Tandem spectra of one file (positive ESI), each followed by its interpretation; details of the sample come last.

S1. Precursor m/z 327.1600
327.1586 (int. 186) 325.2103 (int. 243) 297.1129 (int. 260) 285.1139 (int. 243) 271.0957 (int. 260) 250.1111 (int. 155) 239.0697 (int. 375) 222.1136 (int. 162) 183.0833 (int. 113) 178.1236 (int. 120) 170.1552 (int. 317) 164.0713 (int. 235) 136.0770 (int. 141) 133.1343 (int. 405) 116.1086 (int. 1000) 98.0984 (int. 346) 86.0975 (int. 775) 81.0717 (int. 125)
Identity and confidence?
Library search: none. No formula scored well. Losses from the precursor: C3H6 to 285.1139. By mass alone: 133.1343 C6H17N2O+, 116.1086 C6H14NO+, 86.0975 C5H12N+. RT 3.1 min.

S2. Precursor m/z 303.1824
221.1550 (int. 93)(C14H21O2+) 211.0762 (int. 162) 203.1444 (int. 372)(C14H19O+) 185.1337 (int. 89)(C14H17+) 179.1067 (int. 43) 175.1500 (int. 73)(C13H19+) 163.1125 (int. 121)(C11H15O+) 161.1340 (int. 196)(C12H17+) 160.1221 (int. 91) 159.1181 (int. 1000)(C12H15+) 145.1031 (int. 52)(C11H13+) 121.1025 (int. 126)(C9H13+) 119.0867 (int. 486)(C9H11+) 115.0766 (int. 238)(C6H11O2+) 110.0736 (int. 45) 107.0865 (int. 52)(C8H11+) 105.0715 (int. 61)(C8H9+) 69.0716 (int. 47)
Identity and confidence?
Tentative composition C15H27O6+. (p = 0.75). RT 3.2 min.

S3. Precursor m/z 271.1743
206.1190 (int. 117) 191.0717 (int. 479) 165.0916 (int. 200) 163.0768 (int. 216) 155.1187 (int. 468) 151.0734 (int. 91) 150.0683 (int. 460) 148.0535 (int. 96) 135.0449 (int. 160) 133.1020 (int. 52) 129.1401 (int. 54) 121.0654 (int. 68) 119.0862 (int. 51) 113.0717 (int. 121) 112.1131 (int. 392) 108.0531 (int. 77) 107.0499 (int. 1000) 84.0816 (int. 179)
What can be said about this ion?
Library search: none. No formula scored well. By mass alone: 129.1401 C7H17N2+, 112.1131 C7H14N+, 84.0816 C5H10N+. RT 2.9 min.

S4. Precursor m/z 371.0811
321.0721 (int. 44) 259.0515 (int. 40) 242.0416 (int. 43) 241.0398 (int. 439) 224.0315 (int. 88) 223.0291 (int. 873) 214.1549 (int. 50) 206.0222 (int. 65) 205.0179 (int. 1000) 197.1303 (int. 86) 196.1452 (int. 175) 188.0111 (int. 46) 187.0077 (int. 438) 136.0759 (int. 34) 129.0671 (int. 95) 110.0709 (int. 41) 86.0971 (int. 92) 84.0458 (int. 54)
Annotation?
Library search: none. No formula scored well. By mass alone: 86.0971 C5H12N+, 84.0458 C4H6NO+. RT 2.8 min.

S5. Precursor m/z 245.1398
191.1076 (int. 198)(C12H15O2+) 179.1091 (int. 121)(C11H15O2+) 163.1131 (int. 724)(C11H15O+) 161.0961 (int. 169)(C11H13O+) 149.0974 (int. 244)(C10H13O+) 147.0812 (int. 110)(C10H11O+) 145.1018 (int. 247)(C11H13+) 137.0977 (int. 203)(C9H13O+) 135.1180 (int. 468)(C10H15+) 133.1027 (int. 118)(C10H13+) 131.0876 (int. 255)(C10H11+) 121.1018 (int. 1000)(C9H13+) 119.0863 (int. 524)(C9H11+) 107.0861 (int. 109)(C8H11+) 105.0697 (int. 141)(C8H9+) 93.0723 (int. 207) 91.0550 (int. 191)(C7H7+) 79.0557 (int. 108)(C6H7+)
Which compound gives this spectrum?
Tentative composition C12H21O5+. (p = 0.65). RT 3.0 min.

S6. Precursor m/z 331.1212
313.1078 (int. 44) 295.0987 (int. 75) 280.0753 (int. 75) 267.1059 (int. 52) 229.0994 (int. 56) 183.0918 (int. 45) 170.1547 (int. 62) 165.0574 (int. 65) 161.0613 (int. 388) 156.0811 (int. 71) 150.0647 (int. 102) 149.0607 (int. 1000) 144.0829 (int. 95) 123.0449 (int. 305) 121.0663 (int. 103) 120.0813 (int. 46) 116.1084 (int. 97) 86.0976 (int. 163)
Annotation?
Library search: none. No formula scored well. By mass alone: 144.0829 C10H10N+, 121.0663 C8H9O+, 116.1084 C6H14NO+, 86.0976 C5H12N+. RT 3.2 min.

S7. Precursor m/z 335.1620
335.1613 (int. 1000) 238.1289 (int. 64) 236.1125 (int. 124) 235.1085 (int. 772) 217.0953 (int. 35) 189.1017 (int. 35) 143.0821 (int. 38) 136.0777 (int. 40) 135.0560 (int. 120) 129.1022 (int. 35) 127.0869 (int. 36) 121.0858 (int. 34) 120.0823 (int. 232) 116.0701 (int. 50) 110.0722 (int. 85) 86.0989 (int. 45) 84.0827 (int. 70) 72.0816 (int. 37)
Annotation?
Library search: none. No formula scored well. By mass alone: 136.0777 C8H10NO+, 120.0823 C8H10N+. RT 2.7 min.

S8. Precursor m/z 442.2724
442.2730 (int. 252)(precursor) 425.2430 (int. 98) 357.0991 (int. 223) 297.0800 (int. 77) 294.2232 (int. 68)(C21H28N+) 277.1933 (int. 94)(C16H25N2O2+) 276.2101 (int. 75)(C16H26N3O+) 223.1478 (int. 53) 215.1060 (int. 52) 207.1211 (int. 144) 206.1191 (int. 1000)(C12H16NO2+) 205.1329 (int. 157) 187.1093 (int. 103)(C8H15N2O3+) 171.1146 (int. 94)(C8H15N2O2+) 136.0783 (int. 60) 107.0501 (int. 156)(C7H7O+) 86.0974 (int. 64)(C5H12N+) 72.0825 (int. 69)
Identity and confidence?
Tentative composition C25H36N3O4+. (p = 0.67). RT 3.1 min.
Chance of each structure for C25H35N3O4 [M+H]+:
NCCCCN(CCCNC(=O)CCc1ccc(O)cc1)C(=O)CCc1ccc(O)cc1 (in silico) 0.12
O=C(CCc1ccc(O)cc1)NCCCCNCCCNC(=O)CCc1ccc(O)cc1 (in silico) 0.03
other 0.85

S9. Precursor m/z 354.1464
293.1281 (int. 205) 292.1448 (int. 116)(C18H18N3O+) 281.1281 (int. 290) 279.1152 (int. 222)(C17H15N2O2+) 275.1195 (int. 218)(C18H15N2O+) 267.1139 (int. 133)(C16H15N2O2+) 263.1180 (int. 153)(C17H15N2O+) 249.1047 (int. 267)(C16H13N2O+) 225.0888 (int. 288)(C10H13N2O4+) 207.0774 (int. 231)(C10H11N2O3+) 181.0999 (int. 117) 163.0874 (int. 521)(C9H11N2O+) 159.0934 (int. 162)(C10H11N2+) 152.0717 (int. 850)(C8H10NO2+) 150.0560 (int. 1000)(C8H8NO2+) 136.0771 (int. 107)(C8H10NO+) 134.0607 (int. 231)(C8H8NO+) 130.0664 (int. 687)(C9H8N+)
What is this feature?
C19H20N3O4+; most likely C19H19N3O4 as [M+H]+. No structure assigned. (p = 0.85). RT 2.8 min.
Chance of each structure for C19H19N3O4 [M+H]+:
Cc1ncc(CO)c(C2NC(C(=O)O)Cc3c2[nH]c2ccccc32)c1O 0.46
Cc1ncc(CO)c(C=NC(Cc2c[nH]c3ccccc23)C(=O)O)c1O 0.09
O=C(O)C1=CC(=CC=NC(Cc2c[nH]c3ccccc23)C(=O)O)CCN1 0.03
other 0.42

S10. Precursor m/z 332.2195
235.1399 (int. 37) 234.1264 (int. 59)(C12H16N3O2+) 187.0750 (int. 35) 174.1323 (int. 93) 173.1295 (int. 1000)(C8H17N2O2+) 170.0631 (int. 36) 156.1056 (int. 32) 149.0612 (int. 71)(C9H9O2+) 137.0603 (int. 39) 136.0772 (int. 49)(C8H10NO+) 129.1050 (int. 38) 128.1079 (int. 219)(C7H14NO+) 120.0817 (int. 40) 110.0736 (int. 94) 91.0553 (int. 38) 87.0568 (int. 41)(C3H7N2O+) 86.0976 (int. 463)(C5H12N+) 84.0832 (int. 38)
Which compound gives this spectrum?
C15H30N3O5+; most likely C15H29N3O5 as [M+H]+. No structure assigned. A better scan would help confirm this. (p = 0.81). RT 2.9 min.
Chance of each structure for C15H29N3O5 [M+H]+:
Ser-Leu-Leu, CC(C)CC(NC(=O)C(CC(C)C)NC(=O)C(N)CO)C(=O)O 0.06
Ser-Leu-Ile, CCC(C)C(NC(=O)C(CC(C)C)NC(=O)C(N)CO)C(=O)O 0.04
Ser-Ile-Ile, CCC(C)C(NC(=O)C(NC(=O)C(N)CO)C(C)CC)C(=O)O 0.04
Ser-Ile-Leu, CCC(C)C(NC(=O)C(N)CO)C(=O)NC(CC(C)C)C(=O)O 0.03
other 0.83

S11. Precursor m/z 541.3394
541.3394 (int. 1000)(precursor) 524.3156 (int. 47)(C30H42N3O5+) 393.2876 (int. 48)(C21H37N4O3+) 378.2590 (int. 60) 377.2563 (int. 276)(C20H33N4O3+) 362.2438 (int. 55) 360.2292 (int. 43)(C20H30N3O3+) 351.2769 (int. 37)(C19H35N4O2+) 319.2027 (int. 83)(C18H27N2O3+) 303.1724 (int. 71)(C17H23N2O3+) 277.1924 (int. 53)(C16H25N2O2+) 248.1298 (int. 119)(C14H18NO3+) 247.1455 (int. 42)(C14H19N2O2+) 192.0750 (int. 104) 191.0714 (int. 675)(C11H11O3+) 151.0766 (int. 65)(C9H11O2+) 129.1395 (int. 134)(C7H17N2+) 112.1126 (int. 97)(C7H14N+)
Annotation?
C30H45N4O5+; most likely C30H44N4O5 as [M+H]+. No structure assigned. (p = 0.88). RT 2.9 min.

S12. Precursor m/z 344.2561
265.0877 (int. 148) 255.0644 (int. 67) 245.1869 (int. 88)(C12H25N2O3+) 241.0883 (int. 89) 229.1562 (int. 195)(C11H21N2O3+) 223.0726 (int. 76) 221.0332 (int. 90) 215.0300 (int. 102) 186.1702 (int. 70) 185.1658 (int. 547)(C10H21N2O+) 170.0612 (int. 68)(C11H8NO+) 120.0820 (int. 121)(C8H10N+) 110.0714 (int. 79)(C5H8N3+) 98.9778 (int. 116) 86.0974 (int. 1000)(C5H12N+) 84.0814 (int. 101)(C5H10N+) 72.0821 (int. 230)(C4H10N+) 70.0660 (int. 126)(C4H8N+)
What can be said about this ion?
Tentative composition C17H34N3O4+. (p = 0.78). RT 3.1 min.
Chance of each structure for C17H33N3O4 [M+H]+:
Ile-Val-Leu, CCC(C)C(N)C(=O)NC(C(=O)NC(CC(C)C)C(=O)O)C(C)C 0.09
Leu-Val-Ile, CCC(C)C(NC(=O)C(NC(=O)C(N)CC(C)C)C(C)C)C(=O)O 0.09
Val-Ile-Leu, CCC(C)C(NC(=O)C(N)C(C)C)C(=O)NC(CC(C)C)C(=O)O 0.06
other 0.76

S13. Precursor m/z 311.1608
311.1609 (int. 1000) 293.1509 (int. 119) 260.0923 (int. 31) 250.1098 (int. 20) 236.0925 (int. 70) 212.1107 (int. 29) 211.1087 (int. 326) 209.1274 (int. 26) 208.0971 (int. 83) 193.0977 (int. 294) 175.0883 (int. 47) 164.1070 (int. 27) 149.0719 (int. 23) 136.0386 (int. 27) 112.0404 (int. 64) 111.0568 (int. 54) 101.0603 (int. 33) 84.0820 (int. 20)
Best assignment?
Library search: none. Ranked ion formulas (unconfirmed): C15H23N2O5+ 0.87. If right, neutral C15H22N2O5, [M+H]+. If C15H23N2O5+: fragments: 293.1509 C15H21N2O4+, 250.1098 C13H16NO4+, 236.0925 C12H14NO4+, 211.1087 C10H15N2O3+, 208.0971 C11H14NO3+, 193.0977 C10H13N2O2+, 175.0883 C10H11N2O+, 164.1070 C10H14NO+, 149.0719 C8H9N2O+, 112.0404 C5H6NO2+, 111.0568 C5H7N2O+, 101.0603 C5H9O2+, 84.0820 C5H10N+. Losses from the precursor: H2O to 293.1509. RT 2.6 min.

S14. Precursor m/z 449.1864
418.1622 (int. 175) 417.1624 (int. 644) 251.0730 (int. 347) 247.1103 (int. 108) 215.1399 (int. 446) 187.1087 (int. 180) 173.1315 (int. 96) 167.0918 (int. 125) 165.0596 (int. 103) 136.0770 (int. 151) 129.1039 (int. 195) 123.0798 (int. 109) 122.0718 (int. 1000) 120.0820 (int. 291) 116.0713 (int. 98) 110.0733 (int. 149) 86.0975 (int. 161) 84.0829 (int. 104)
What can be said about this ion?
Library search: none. No formula scored well. Losses from the precursor: CH4O to 417.1624. By mass alone: 129.1039 C6H13N2O+, 120.0820 C8H10N+, 116.0713 C5H10NO2+, 86.0975 C5H12N+. RT 2.9 min.

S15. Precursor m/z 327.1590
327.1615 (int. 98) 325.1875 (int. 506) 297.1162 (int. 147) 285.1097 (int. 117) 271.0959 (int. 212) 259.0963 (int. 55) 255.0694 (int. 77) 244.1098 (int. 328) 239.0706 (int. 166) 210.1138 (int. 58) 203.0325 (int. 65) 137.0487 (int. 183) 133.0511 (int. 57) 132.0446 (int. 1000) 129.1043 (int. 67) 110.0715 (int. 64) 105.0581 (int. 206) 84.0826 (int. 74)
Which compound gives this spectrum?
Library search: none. No formula scored well. Losses from the precursor: C4H8 to 271.0959. By mass alone: 129.1043 C6H13N2O+, 110.0715 C5H8N3+. RT 2.5 min.

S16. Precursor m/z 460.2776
260.1626 (int. 193)(C11H22N3O4+) 243.1349 (int. 178)(C11H19N2O4+) 217.0838 (int. 121)(C8H13N2O5+) 215.1400 (int. 148)(C10H19N2O3+) 202.1280 (int. 128) 201.1253 (int. 564)(C9H17N2O3+) 174.1319 (int. 168) 173.1289 (int. 1000)(C8H17N2O2+) 147.0774 (int. 796)(C5H11N2O3+) 136.0777 (int. 153)(C8H10NO+) 132.1032 (int. 116)(C6H14NO2+) 130.0514 (int. 536)(C5H8NO3+) 129.1042 (int. 326)(C6H13N2O+) 120.0818 (int. 134)(C8H10N+) 116.0700 (int. 207) 110.0720 (int. 141)(C5H8N3+) 86.0977 (int. 541)(C5H12N+) 84.0457 (int. 171)(C4H6NO+)
What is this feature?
C20H38N5O7+; most likely C20H37N5O7 as [M+H]+. No structure assigned. (p = 0.88). RT 2.8 min.

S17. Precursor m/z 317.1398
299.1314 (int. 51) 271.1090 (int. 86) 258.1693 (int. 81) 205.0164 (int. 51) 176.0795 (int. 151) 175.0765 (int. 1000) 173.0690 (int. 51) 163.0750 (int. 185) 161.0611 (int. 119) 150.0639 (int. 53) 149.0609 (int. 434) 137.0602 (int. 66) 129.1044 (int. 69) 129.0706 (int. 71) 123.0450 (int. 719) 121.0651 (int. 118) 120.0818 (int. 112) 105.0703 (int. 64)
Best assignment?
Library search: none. Ranked ion formulas (unconfirmed): C12H22N4O4P+ 0.10. By mass alone: 129.0706 C10H9+, 120.0818 C8H10N+, 105.0703 C8H9+. RT 2.8 min.

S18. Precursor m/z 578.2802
578.2801 (int. 1000)(precursor) 576.2848 (int. 27) 560.2698 (int. 41)(C25H39N5NaO8+) 535.2583 (int. 57) 534.2567 (int. 96) 482.2256 (int. 40) 481.2270 (int. 125)(C20H34N4NaO8+) 437.2014 (int. 47)(C18H30N4NaO7+) 384.1781 (int. 41) 366.1642 (int. 31) 339.1731 (int. 33) 338.1691 (int. 82) 263.1379 (int. 31) 173.0913 (int. 29)(C5H14N2NaO3+) 136.0768 (int. 30)(C8H10NO+) 129.1033 (int. 82)(C6H13N2O+) 110.0704 (int. 35)(C3H9N3Na+) 86.0986 (int. 28)
What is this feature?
C25H41N5NaO9+; most likely C25H41N5O9 as [M+Na]+. No structure assigned. Another ion of the same compound would help confirm this. (p = 0.88). RT 2.7 min.

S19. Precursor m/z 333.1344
297.1133 (int. 183)(C18H17O4+) 279.1025 (int. 327)(C18H15O3+) 255.1027 (int. 232)(C16H15O3+) 237.0910 (int. 139) 227.1081 (int. 106)(C15H15O2+) 209.0983 (int. 101)(C15H13O+) 205.0868 (int. 112)(C12H13O3+) 187.0771 (int. 280)(C12H11O2+) 179.0709 (int. 335)(C10H11O3+) 173.1306 (int. 168) 161.0606 (int. 374)(C10H9O2+) 159.0816 (int. 104)(C11H11O+) 150.0631 (int. 99) 149.0605 (int. 1000)(C9H9O2+) 146.0693 (int. 81) 145.0657 (int. 461)(C10H9O+) 123.0453 (int. 570)(C7H7O2+) 86.0974 (int. 99)
What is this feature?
Tentative composition C18H21O6+. (p = 0.85). RT 3.0 min.

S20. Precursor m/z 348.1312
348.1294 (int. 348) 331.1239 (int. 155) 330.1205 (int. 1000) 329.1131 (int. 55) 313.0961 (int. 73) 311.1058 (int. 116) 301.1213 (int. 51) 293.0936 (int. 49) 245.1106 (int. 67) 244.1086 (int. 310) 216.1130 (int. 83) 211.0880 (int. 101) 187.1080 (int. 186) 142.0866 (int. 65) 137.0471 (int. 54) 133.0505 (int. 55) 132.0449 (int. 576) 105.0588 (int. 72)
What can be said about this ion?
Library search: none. No formula scored well. Losses from the precursor: H2O to 330.1205. RT 2.5 min.

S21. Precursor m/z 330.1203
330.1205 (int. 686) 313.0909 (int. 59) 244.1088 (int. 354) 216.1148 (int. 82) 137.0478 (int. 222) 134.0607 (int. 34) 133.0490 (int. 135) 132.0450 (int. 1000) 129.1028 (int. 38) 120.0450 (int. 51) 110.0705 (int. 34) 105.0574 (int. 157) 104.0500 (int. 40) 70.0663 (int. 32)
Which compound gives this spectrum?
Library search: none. No formula scored well. RT 2.5 min.

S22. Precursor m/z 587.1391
587.1390 (int. 927)(precursor) 571.1342 (int. 70) 570.1323 (int. 290) 569.1292 (int. 1000)(C26H26NaO13+) 552.1223 (int. 79) 551.1183 (int. 290) 533.1099 (int. 128) 527.1185 (int. 128)(C24H24NaO12+) 509.1087 (int. 95) 498.1104 (int. 62) 497.1069 (int. 254)(C23H22NaO11+) 479.1000 (int. 160) 467.0965 (int. 160)(C22H20NaO10+) 461.0865 (int. 112) 449.0881 (int. 118) 437.0863 (int. 69)(C21H18NaO9+) 431.0736 (int. 69) 411.0395 (int. 63)
What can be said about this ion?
[M+Na]+ of C26H28O14; best candidate, uncertain: Schaftoside, O=c1cc(-c2ccc(O)cc2)oc2c(C3OCC(O)C(O)C3O)c(O)c(C3OC(CO)C(O)C(O)C3O)c(O)c12. Class: Flavonoids. (p = 0.59). RT 3.1 min.
Chance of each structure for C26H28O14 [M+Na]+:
Schaftoside, O=c1cc(-c2ccc(O)cc2)oc2c(C3OCC(O)C(O)C3O)c(O)c(C3OC(CO)C(O)C(O)C3O)c(O)c12 0.59
Isoschaftoside, O=c1cc(-c2ccc(O)cc2)oc2c(C3OC(CO)C(O)C(O)C3O)c(O)c(C3OCC(O)C(O)C3O)c(O)c12 0.11
COc1ccc(-c2cc(=O)c3c(O)c(C4OCC(O)C(O)C4O)c(O)c(C4OCC(O)C(O)C4O)c3o2)cc1O 0.03
other 0.27

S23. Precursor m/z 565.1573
529.1351 (int. 256)(C26H25O12+) 511.1253 (int. 488)(C26H23O11+) 493.1136 (int. 226)(C26H21O10+) 481.1151 (int. 259)(C25H21O10+) 469.1145 (int. 238)(C24H21O10+) 433.0940 (int. 386)(C24H17O8+) 427.1037 (int. 465)(C22H19O9+) 409.0936 (int. 748) 403.0835 (int. 225)(C23H15O7+) 397.0937 (int. 268)(C21H17O8+) 391.0833 (int. 693) 380.0872 (int. 252) 379.0833 (int. 1000) 349.0724 (int. 517) 337.0724 (int. 472)(C19H13O6+) 325.0725 (int. 592)(C18H13O6+) 307.0622 (int. 266)(C18H11O5+) 295.0616 (int. 346)(C17H11O5+)
Annotation?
The ion is C26H29O14+. Class: Flavonoids. (p = 1.00). RT 3.0 min.

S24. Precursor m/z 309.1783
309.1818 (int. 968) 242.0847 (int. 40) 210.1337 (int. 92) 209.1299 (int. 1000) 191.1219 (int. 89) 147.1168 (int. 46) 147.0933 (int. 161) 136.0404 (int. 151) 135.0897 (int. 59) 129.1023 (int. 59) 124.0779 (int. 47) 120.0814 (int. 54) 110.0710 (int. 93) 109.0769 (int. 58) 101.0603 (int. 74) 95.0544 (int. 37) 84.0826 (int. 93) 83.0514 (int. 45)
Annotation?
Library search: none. No formula scored well. By mass alone: 109.0769 C6H9N2+. RT 2.7 min.

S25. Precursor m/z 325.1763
325.1767 (int. 1000)(precursor) 307.1653 (int. 71)(C16H23N2O4+) 297.1137 (int. 47) 285.1120 (int. 25) 271.0984 (int. 41) 241.0522 (int. 24) 239.0698 (int. 34) 226.1262 (int. 34) 225.1239 (int. 222)(C11H17N2O3+) 208.1187 (int. 24) 207.1133 (int. 151)(C11H15N2O2+) 163.0877 (int. 19)(C9H11N2O+) 130.0874 (int. 66)(C6H12NO2+) 126.0565 (int. 38)(C6H8NO2+) 125.0709 (int. 24)(C6H9N2O+) 112.0766 (int. 48)(C6H10NO+) 101.0606 (int. 41)(C5H9O2+) 84.0820 (int. 40)(C5H10N+)
What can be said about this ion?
Tentative composition C16H25N2O5+. (p = 0.80). RT 2.7 min.

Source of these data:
Sample origin: Mus musculus
Acquired on: maXis
Sex: female
Extract: 50% methanol
Treatment: Salmonella infection
Health: healthy
Material: feces
Time: day 10
Method: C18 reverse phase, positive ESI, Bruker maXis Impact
Project: SEED - Mouse Fecal Samples
Keywords: mouse, fecal, CMI, SEED
